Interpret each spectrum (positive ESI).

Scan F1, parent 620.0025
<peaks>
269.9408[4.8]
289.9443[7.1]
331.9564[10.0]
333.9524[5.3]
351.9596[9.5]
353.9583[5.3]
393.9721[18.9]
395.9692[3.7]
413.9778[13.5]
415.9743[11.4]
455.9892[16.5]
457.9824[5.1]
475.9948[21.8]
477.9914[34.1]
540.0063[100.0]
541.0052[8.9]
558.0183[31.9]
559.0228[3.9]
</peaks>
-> Reads as inorganic or metal-containing ion. This scan alone may not settle the call. Estimated probability 0.78. RT = 2.6 min

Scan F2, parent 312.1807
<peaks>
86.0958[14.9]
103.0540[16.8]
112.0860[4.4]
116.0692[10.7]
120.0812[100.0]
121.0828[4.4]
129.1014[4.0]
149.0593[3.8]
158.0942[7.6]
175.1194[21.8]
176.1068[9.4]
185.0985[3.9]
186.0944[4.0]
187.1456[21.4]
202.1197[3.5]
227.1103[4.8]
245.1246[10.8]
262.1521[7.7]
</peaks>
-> Low-mass fragments fit 120.0812 C8H10N+, 86.0958 C5H12N+. RT = 2.6 min

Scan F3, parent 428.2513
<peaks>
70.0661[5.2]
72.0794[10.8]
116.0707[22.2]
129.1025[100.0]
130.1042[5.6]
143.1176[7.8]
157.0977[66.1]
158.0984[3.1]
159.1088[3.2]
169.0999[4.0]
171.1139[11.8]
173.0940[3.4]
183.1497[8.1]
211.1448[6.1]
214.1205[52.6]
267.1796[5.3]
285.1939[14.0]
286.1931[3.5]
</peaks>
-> Tentatively CC(C)C(NC(=O)CN)C(=O)NCC(=O)NC(C(=O)N1CCCC1C(=O)O)C(C)C or a related isomer (C19H33N5O6, [M+H]+). Estimated probability 0.60. RT = 2.6 min.
Candidates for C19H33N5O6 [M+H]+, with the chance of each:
- 60% CC(C)C(NC(=O)CN)C(=O)NCC(=O)NC(C(=O)N1CCCC1C(=O)O)C(C)C
- 40% not listed

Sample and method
Source: Acinonyx jubatus
Acquired on: maXis
Preparation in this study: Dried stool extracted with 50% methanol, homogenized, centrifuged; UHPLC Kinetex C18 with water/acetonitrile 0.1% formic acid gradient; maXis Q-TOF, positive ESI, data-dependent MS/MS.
Health: healthy
Treatment: Special Beef diet
Material: feces
Title: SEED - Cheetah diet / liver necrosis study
